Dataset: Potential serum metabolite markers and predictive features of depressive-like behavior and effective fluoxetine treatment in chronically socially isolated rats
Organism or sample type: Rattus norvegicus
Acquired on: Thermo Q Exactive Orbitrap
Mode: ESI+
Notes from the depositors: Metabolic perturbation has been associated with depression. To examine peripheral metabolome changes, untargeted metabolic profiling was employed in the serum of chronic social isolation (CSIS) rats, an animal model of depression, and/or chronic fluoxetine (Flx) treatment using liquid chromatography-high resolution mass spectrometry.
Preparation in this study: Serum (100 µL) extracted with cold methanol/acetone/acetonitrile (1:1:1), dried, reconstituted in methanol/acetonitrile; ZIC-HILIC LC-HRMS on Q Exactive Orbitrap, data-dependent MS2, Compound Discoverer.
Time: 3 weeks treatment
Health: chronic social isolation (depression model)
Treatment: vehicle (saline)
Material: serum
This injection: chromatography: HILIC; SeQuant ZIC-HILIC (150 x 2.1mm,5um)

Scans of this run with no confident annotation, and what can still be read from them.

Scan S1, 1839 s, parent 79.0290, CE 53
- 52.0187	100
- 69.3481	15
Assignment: Mass differences fit HCN to 52.0187. Likely formula C4H2N2 ([M+H]+, ion C4H3N2+). This scan alone may not settle the call.

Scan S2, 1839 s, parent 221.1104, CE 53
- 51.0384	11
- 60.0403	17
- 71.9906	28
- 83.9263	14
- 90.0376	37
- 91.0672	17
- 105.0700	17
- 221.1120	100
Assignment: Tentatively Xylazine, Cc1cccc(C)c1NC1=NCCCS1 or a related isomer (C12H16N2S, [M+H]+). Likely class: Benzene and substituted derivatives.
Candidates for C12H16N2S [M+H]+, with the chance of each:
- Xylazine, Cc1cccc(C)c1NC1=NCCCS1: 0.37
- N-(2-phenylethyl)-5,6-dihydro-4H-1,3-thiazin-2-amine, c1ccc(CCNC2=NCCCS2)cc1: 0.04
- none of these: 0.59

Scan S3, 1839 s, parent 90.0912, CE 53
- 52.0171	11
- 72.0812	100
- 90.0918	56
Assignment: Mass differences fit H2O to 72.0812. Likely Dimethylethanolamine, CN(C)CCO (C4H11NO, [M+H]+). Likely class: Organonitrogen compounds. This scan alone may not settle the call. The spectrum may be mixed.
Candidates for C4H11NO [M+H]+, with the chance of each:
- Dimethylethanolamine, CN(C)CCO: 0.72
- none of these: 0.28

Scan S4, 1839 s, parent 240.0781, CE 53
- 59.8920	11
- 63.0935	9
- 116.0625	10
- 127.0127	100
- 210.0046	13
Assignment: Tentative composition C12H15ClNO2+. This scan alone may not settle the call. Much of the strong signal is not assigned to this ion. The spectrum may be mixed.

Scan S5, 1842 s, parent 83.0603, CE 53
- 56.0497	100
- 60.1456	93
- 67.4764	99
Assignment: Mass differences fit HCN to 56.0497. The ion is C4H7N2+. This scan alone may not settle the call. Much of the strong signal is not assigned to this ion.

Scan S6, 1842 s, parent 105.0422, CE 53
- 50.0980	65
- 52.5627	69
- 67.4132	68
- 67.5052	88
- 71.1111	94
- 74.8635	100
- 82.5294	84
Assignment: The ion is C4H6N2Na+. This ion alone may not settle the call. Much of the strong signal is not assigned to this ion.

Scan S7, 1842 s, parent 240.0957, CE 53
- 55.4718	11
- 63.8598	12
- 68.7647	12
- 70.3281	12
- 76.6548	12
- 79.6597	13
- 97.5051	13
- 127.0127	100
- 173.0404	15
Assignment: The ion is C13H17ClNO+. The selected precursor is its M+2 isotope peak.

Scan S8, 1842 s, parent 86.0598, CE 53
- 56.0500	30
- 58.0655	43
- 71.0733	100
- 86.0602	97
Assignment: Mass differences fit CO to 58.0655, CH2O to 56.0500. Likely formula C4H7NO ([M+H]+, ion C4H8NO+).

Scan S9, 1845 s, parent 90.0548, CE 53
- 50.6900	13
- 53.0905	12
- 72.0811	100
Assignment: The ion is C3H8NO2+. This scan alone may not settle the call. Much of the strong signal is not assigned to this ion.

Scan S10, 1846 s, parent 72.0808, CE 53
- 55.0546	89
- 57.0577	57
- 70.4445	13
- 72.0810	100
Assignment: Mass differences fit NH3 to 55.0546. Likely formula C4H9N ([M+H]+, ion C4H10N+). This scan alone may not settle the call.
Candidates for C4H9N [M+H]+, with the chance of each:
- Pyrrolidine, C1CCNC1: 0.24
- N-methylprop-1-en-2-amine, C=C(C)NC: 0.03
- none of these: 0.73

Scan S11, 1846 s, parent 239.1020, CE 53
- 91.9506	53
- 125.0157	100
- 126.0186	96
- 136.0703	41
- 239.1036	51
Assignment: The ion is C13H17ClNO+. The selected precursor is its M+1 isotope peak.

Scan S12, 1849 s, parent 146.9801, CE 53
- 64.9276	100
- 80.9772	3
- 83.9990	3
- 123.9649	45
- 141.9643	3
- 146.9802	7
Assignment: Reads as inorganic or metal-containing ion.

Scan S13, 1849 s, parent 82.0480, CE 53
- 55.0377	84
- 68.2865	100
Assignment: Mass differences fit HCN to 55.0377. The ion is C4H5N2+. The selected precursor is its M+1 isotope peak.

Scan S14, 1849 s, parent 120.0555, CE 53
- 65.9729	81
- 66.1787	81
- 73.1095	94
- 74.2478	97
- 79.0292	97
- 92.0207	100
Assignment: Tentative composition C6H6N3+. Much of the strong signal is not assigned to this ion.

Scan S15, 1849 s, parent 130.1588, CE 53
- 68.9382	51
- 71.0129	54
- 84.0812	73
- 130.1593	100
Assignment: Tentative composition C8H20N+. Much of the strong signal is not assigned to this ion. The spectrum may be mixed.
